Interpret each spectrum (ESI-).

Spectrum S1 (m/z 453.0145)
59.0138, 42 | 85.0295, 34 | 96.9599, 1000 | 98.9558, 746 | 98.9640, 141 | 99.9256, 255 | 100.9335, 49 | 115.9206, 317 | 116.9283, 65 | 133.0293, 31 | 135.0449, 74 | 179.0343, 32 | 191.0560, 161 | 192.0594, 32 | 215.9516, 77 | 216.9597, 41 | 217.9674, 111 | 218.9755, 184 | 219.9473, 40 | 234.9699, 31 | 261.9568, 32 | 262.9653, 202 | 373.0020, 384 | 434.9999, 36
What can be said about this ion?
Likely inorganic or metal-containing ion. (p = 0.80). Energy setting: 27.5.

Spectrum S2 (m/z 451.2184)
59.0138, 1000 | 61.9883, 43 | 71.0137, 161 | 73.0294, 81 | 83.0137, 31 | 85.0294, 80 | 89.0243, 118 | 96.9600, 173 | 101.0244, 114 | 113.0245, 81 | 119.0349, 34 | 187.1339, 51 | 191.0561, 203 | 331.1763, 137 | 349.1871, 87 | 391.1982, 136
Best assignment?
Likely formula C18H32O9 ([M+CH3COO]-, ion C20H35O11-). (p = 0.81). Energy setting: 27.5.
Peak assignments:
  391.1982 = C18H31O9- (C2H4O2 lost)
  349.1871 = C16H29O8- (C4H6O3 lost)
  331.1763 = C16H27O7- (C4H8O4 lost)
  191.0561 = C7H11O6-
  187.1339 = C10H19O3-
  113.0245 = C5H5O3-
  101.0244 = C4H5O3-
  89.0243 = C3H5O3-
  85.0294 = C4H5O2-
  73.0294 = C3H5O2-
  71.0137 = C3H3O2-
  59.0138 = C2H3O2-

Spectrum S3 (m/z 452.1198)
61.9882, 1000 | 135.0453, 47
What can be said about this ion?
Formula: undetermined. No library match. Energy setting: 27.5.

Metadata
Study organism: Nerium oleander
MS platform: Q Exactive
Study: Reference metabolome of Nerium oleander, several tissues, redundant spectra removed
